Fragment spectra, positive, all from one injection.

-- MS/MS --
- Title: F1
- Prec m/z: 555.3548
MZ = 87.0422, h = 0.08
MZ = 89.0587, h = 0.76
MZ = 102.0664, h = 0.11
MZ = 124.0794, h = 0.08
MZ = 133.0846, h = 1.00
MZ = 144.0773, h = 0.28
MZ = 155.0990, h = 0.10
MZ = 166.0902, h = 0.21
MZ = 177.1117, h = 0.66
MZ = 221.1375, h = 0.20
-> Small ions: 89.0587 C4H9O2+. Often a marker: 89.0587 (polyethylene glycol unit); isomers are possible. No formula scored well. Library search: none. Observed at 240 s.

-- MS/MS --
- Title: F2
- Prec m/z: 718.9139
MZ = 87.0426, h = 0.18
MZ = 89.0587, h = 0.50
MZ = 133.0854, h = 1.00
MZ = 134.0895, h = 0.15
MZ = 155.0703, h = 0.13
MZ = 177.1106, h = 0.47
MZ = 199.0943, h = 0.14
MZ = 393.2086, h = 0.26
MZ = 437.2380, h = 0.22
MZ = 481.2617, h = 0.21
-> Small ions: 133.0854 C6H13O3+, 89.0587 C4H9O2+. Often a marker: 133.0854 (polyethylene glycol unit), 89.0587 (polyethylene glycol unit); isomers are possible. No formula scored well. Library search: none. Observed at 241 s.

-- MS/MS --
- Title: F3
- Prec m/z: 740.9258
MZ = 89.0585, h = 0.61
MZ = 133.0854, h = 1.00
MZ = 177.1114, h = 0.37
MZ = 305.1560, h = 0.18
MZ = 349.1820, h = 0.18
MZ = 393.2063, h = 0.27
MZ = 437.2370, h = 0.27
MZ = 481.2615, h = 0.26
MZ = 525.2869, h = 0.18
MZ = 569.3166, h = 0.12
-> Small ions: 133.0854 C6H13O3+, 89.0585 C4H9O2+. Often a marker: 133.0854 (polyethylene glycol unit), 89.0585 (polyethylene glycol unit); isomers are possible. No formula scored well. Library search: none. Observed at 241 s.

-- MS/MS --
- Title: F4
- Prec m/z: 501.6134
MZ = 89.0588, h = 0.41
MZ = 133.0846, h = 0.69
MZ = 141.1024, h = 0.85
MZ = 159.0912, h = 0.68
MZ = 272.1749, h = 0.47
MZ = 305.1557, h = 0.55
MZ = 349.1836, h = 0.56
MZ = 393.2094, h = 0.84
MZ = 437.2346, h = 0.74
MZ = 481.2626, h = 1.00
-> Small ions: 159.0912 C10H11N2+, 89.0588 C4H9O2+. Often a marker: 159.0912 (tryptophan immonium), 89.0588 (polyethylene glycol unit); isomers are possible. No formula scored well. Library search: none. Observed at 242 s.

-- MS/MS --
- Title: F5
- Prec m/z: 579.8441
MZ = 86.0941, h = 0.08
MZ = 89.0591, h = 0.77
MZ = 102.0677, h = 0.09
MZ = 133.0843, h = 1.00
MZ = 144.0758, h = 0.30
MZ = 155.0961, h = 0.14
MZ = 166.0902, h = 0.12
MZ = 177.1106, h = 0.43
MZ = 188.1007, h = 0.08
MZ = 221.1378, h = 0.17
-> Small ions: 144.0758 C5H10N3O2+, 89.0591 C4H9O2+. Often a marker: 89.0591 (polyethylene glycol unit); isomers are possible. No formula scored well. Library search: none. Observed at 243 s.

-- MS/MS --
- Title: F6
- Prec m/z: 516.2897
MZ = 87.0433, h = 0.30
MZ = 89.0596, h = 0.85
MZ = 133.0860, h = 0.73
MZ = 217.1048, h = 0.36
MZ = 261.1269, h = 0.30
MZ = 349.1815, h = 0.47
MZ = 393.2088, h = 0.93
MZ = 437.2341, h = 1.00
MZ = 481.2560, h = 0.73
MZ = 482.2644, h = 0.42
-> Small ions: 89.0596 C4H9O2+, 87.0433 C4H7O2+. Often a marker: 89.0596 (polyethylene glycol unit); isomers are possible. No formula scored well. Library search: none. Observed at 244 s.

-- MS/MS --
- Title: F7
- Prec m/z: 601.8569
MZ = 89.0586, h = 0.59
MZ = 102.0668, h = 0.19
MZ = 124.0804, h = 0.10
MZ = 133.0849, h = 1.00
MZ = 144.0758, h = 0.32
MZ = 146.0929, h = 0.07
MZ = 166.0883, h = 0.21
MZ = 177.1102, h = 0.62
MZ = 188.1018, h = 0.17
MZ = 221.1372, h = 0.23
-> Small ions: 144.0758 C5H10N3O2+, 133.0849 C6H13O3+, 89.0586 C4H9O2+. Often a marker: 133.0849 (polyethylene glycol unit), 89.0586 (polyethylene glycol unit); isomers are possible. No formula scored well. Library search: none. Observed at 245 s.

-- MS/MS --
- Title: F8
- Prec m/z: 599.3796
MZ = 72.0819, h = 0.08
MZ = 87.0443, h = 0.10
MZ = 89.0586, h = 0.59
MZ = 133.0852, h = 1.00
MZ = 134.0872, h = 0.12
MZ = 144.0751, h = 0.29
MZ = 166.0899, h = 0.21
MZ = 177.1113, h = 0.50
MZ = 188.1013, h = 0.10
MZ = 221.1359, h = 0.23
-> Small ions: 144.0751 C5H10N3O2+, 133.0852 C6H13O3+, 89.0586 C4H9O2+. Often a marker: 133.0852 (polyethylene glycol unit), 89.0586 (polyethylene glycol unit); isomers are possible. No formula scored well. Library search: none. Observed at 245 s.

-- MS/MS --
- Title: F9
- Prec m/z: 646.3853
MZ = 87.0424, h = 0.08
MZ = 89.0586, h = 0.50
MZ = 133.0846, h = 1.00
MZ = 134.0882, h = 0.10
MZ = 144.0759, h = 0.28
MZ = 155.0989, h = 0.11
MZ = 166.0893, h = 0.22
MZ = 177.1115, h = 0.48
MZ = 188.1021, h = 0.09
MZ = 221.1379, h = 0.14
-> Small ions: 144.0759 C5H10N3O2+, 89.0586 C4H9O2+. Often a marker: 89.0586 (polyethylene glycol unit); isomers are possible. No formula scored well. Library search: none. Observed at 248 s.

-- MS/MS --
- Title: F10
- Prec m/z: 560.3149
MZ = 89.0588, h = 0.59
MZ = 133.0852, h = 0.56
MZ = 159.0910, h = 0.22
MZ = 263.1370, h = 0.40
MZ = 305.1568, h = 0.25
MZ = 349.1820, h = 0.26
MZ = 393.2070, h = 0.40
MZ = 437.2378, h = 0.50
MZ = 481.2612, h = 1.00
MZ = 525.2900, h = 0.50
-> Small ions: 159.0910 C10H11N2+, 133.0852 C6H13O3+, 89.0588 C4H9O2+. Often a marker: 159.0910 (tryptophan immonium), 133.0852 (polyethylene glycol unit), 89.0588 (polyethylene glycol unit); isomers are possible. No formula scored well. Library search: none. Observed at 248 s.

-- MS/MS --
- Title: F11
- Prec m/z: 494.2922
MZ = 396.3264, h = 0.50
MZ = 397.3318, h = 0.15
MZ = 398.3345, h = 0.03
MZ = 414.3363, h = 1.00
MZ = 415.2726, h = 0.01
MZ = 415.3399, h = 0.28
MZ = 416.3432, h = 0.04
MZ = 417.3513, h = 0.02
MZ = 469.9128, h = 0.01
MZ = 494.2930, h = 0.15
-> Tentative composition C27H44NO5S+. This scan alone may not settle the call. Observed at 252 s.

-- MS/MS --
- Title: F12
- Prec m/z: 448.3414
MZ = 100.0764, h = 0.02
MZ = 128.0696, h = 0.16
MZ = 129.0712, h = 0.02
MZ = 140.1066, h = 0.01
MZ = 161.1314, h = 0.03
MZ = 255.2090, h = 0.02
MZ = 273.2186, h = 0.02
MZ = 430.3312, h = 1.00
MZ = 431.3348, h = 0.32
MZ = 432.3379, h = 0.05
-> Ion formula C27H46NO4+; adduct and structure open. Observed at 253 s.

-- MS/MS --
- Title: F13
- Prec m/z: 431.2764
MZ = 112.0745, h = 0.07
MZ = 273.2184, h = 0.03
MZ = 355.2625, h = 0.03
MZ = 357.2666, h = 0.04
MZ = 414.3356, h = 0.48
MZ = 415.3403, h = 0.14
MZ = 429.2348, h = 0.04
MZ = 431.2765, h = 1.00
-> Ion formula C24H40NaO5+; adduct and structure open. This scan alone may not settle the call. Observed at 272 s.

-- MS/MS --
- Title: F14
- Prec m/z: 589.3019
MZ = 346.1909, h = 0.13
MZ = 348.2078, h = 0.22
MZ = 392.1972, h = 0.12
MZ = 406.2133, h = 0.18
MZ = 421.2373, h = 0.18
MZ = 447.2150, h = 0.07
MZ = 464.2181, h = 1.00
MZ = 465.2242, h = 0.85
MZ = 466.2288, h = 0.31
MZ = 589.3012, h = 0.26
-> Ion C33H41N4O6+, likely [M+H]+ of C33H40N4O6; structure open. Likely class: Tetrapyrroles and derivatives. Confidence 0.87. Observed at 275 s.
Assigned peaks: 589.3012: precursor; 465.2242: C28H33O6+; 464.2181: C31H30NO3+; 447.2150: C28H31O5+; 406.2133: C29H28NO+; 392.1972: C28H26NO+; 348.2078: C24H28O2+•; 346.1909: C24H26O2+•
Structure candidates for C33H40N4O6 [M+H]+, most likely first: CC=C1C(=CC2=NC(=Cc3[nH]c(CC4NC(=O)C(CC)=C4C)c(C)c3CCC(=O)O)C(CCC(=O)O)=C2C)NC(=O)C1C (in silico): 0.13; something else: 0.87

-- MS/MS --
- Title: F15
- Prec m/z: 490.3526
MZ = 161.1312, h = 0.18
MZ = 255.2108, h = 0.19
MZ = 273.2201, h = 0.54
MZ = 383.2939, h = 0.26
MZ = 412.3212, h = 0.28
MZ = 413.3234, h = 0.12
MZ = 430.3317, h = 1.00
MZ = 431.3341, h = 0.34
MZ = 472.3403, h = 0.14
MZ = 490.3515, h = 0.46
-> Ion formula C29H48NO5+; adduct and structure open. This scan alone may not settle the call. Observed at 279 s.

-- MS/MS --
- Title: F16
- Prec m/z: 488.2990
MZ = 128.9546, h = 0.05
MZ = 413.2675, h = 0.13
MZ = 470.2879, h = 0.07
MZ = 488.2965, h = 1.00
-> Tentative composition C28H42NO6+. Confidence 0.51. Observed at 284 s.
Assigned peaks: 488.2965: precursor; 470.2879: C28H40NO5+ (H2O lost); 413.2675: C26H37O4+ (C2H5NO2 lost)

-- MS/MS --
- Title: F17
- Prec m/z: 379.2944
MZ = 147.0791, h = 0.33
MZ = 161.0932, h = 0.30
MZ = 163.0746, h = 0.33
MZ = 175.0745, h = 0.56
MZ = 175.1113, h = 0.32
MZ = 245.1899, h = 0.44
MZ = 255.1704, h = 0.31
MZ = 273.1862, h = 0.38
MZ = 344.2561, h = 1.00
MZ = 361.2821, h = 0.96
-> Ion C22H39N2O3+, likely [M+H]+ of C22H38N2O3; structure open. Confidence 0.87. Observed at 286 s.
Assigned peaks: 361.2821: C22H37N2O2+ (H2O lost); 344.2561: C22H34NO2+ (H2O + NH3 lost); 175.1113: C12H15O+; 175.0745: C11H11O2+; 163.0746: C10H11O2+; 147.0791: C10H11O+

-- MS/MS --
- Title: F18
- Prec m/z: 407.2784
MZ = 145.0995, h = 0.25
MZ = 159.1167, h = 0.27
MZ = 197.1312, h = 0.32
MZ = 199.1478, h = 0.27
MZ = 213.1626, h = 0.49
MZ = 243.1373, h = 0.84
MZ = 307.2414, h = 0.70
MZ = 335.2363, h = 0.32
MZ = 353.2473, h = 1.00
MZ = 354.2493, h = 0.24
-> Likely 3-alpha-7-beta-12-keto, CC(CCC(=O)O)C1CCC2C3C(O)CC4CC(O)CCC4(C)C3CC(=O)C12C (C24H38O5, [M+H]+). Likely class: Steroids and steroid derivatives. Confidence 0.80. Observed at 292 s.
Assigned peaks: 335.2363: C24H31O+ (H8O4 lost); 307.2414: C23H31+; 213.1626: C16H21+; 199.1478: C15H19+; 197.1312: C15H17+; 159.1167: C12H15+; 145.0995: C11H13+
Structure candidates for C24H38O5 [M+H]+, most likely first: 3-alpha-7-beta-12-keto, CC(CCC(=O)O)C1CCC2C3C(O)CC4CC(O)CCC4(C)C3CC(=O)C12C: 0.80; CC(CCC(=O)O)C1CC(=O)C2C3CCC4CC(O)CCC4(C)C3CC(O)C12C: 0.03; something else: 0.17

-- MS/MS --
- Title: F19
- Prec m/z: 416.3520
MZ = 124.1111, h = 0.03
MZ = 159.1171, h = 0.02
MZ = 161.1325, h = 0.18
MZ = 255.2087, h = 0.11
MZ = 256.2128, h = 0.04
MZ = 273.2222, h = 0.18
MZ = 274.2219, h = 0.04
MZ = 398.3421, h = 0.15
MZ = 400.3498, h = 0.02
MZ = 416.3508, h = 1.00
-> Ion formula C27H46NO2+; adduct and structure open. This scan alone may not settle the call. Observed at 301 s.

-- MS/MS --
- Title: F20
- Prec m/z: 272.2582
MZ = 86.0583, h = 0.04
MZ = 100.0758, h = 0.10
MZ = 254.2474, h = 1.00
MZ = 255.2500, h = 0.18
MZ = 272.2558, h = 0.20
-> Ion C16H34NO2+, likely [M+H]+ of C16H33NO2; structure open. Confidence 0.81. Observed at 315 s.
Assigned peaks: 272.2558: precursor; 254.2474: C16H32NO+ (H2O lost); 100.0758: C5H10NO+
Structure candidates for C16H33NO2 [M+H]+, most likely first: CCCCCCCCCCCCN1CCOC(O)C1 (in silico): 0.11; something else: 0.89

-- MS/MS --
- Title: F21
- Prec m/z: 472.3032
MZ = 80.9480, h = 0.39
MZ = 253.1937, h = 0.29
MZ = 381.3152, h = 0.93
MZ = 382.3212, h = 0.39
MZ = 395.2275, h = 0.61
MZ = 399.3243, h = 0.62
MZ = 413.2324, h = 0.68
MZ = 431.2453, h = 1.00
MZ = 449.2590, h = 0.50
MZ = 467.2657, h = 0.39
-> Ion formula C26H43NNaO5+; adduct and structure open. This scan alone may not settle the call. Much of the strong signal is not assigned to this ion. Observed at 318 s.

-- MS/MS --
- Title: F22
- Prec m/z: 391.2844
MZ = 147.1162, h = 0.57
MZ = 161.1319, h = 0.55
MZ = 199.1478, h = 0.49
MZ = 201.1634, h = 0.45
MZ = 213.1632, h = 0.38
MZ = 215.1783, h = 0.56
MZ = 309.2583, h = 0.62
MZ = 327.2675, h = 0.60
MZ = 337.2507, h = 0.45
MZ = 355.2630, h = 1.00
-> Ion formula C24H39O4+; adduct and structure open. Likely class: Steroids and steroid derivatives. Confidence 1.00. Observed at 327 s.
Assigned peaks: 337.2507: C24H33O+ (3 H2O lost); 327.2675: C23H35O+ (CH2O2 + H2O lost); 215.1783: C16H23+; 213.1632: C16H21+; 201.1634: C15H21+; 161.1319: C12H17+; 147.1162: C11H15+

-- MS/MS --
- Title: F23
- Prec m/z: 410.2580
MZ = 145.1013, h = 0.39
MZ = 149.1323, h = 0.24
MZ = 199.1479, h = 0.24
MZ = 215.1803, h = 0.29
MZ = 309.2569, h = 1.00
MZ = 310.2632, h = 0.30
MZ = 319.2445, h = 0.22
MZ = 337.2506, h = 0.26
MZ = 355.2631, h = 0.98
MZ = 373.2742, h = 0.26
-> No formula scored well. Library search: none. Observed at 337 s.

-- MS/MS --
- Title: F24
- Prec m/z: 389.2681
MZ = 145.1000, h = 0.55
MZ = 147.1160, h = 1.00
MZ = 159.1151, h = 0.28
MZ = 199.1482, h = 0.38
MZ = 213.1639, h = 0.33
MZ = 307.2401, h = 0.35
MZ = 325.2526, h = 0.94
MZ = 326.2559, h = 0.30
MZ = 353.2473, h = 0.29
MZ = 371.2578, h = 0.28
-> Tentatively 3,12-Diketocholanic acid, CC(CCC(=O)O)C1CCC2C3CCC4CC(=O)CCC4(C)C3CC(=O)C12C (C24H36O4, [M+H]+). Likely class: Steroids and steroid derivatives. Confidence 0.69. Observed at 340 s.
Assigned peaks: 307.2401: C23H31+ (CH6O4 lost); 159.1151: C12H15+; 147.1160: C11H15+; 145.1000: C11H13+
Structure candidates for C24H36O4 [M+H]+, most likely first: 3,12-Diketocholanic acid, CC(CCC(=O)O)C1CCC2C3CCC4CC(=O)CCC4(C)C3CC(=O)C12C: 0.69; 7,12-Dioxo-5beta-cholan-24-oic acid, CC(CCC(=O)O)C1CCC2C3C(=O)CC4CCCCC4(C)C3CC(=O)C12C: 0.03; something else: 0.28

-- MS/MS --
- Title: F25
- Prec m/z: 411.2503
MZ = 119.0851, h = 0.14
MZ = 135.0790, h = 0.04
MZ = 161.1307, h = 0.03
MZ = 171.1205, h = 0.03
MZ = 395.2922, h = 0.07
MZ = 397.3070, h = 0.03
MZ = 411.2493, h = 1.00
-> Tentative composition C24H36NaO4+. This scan alone may not settle the call. Confidence 0.87. Observed at 340 s.
Assigned peaks: 411.2493: precursor; 161.1307: C12H17+; 135.0790: C9H11O+; 119.0851: C9H11+

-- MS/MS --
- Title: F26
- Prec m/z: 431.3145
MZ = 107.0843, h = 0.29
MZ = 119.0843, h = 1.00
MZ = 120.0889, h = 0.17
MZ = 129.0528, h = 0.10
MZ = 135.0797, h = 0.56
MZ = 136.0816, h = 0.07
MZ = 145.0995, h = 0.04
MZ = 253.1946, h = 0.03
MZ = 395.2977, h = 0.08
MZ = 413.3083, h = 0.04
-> Ion C27H43O4+, likely [M+H]+ of C27H42O4; structure open. Confidence 0.83. Observed at 342 s.
Assigned peaks: 135.0797: C9H11O+; 129.0528: C6H9O3+; 119.0843: C9H11+; 107.0843: C8H11+

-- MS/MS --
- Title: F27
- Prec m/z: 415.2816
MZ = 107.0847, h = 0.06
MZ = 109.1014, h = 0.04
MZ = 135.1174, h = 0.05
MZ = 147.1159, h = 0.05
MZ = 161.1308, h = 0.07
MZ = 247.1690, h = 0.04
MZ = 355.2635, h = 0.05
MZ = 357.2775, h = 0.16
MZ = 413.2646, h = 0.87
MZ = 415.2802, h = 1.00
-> Ion formula C24H40NaO4+; adduct and structure open. Observed at 355 s.

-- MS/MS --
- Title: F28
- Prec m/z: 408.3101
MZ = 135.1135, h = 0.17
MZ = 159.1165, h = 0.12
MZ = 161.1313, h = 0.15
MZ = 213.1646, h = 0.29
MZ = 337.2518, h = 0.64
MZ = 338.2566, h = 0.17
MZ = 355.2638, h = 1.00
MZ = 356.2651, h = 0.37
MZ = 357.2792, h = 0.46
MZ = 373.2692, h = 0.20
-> Ion formula C24H42NO4+; adduct and structure open. This ion alone may not settle the call. Observed at 357 s.

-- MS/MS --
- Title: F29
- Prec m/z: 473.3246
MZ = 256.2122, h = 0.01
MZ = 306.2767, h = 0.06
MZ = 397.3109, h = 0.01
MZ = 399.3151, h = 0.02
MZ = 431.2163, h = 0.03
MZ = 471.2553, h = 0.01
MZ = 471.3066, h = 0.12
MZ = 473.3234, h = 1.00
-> Ion formula C27H46NaO5+; adduct and structure open. This scan alone may not settle the call. Observed at 360 s.

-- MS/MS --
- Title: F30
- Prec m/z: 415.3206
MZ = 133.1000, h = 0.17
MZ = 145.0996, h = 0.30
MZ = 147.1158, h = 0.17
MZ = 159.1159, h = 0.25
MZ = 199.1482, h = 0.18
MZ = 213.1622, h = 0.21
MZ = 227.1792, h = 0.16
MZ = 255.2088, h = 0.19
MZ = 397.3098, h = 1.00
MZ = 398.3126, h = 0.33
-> Ion formula C27H43O3+; adduct and structure open. Likely class: Steroids and steroid derivatives. May be an in-source fragment. Confidence 1.00. Observed at 361 s.
Assigned peaks: 255.2088: C19H27+; 213.1622: C16H21+; 159.1159: C12H15+; 147.1158: C11H15+; 145.0996: C11H13+; 133.1000: C10H13+

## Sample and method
Species: Homo sapiens
Mass spectrometer: maXis
Preparation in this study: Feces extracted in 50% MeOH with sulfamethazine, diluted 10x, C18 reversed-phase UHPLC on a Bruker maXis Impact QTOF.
Run details: method: C18 RP-UHPLC, Bruker maXis Impact; clinical group: HIV infection with opioid and methamphetamine addiction; treatment: no buffer; material: feces; extract: 50% methanol
Data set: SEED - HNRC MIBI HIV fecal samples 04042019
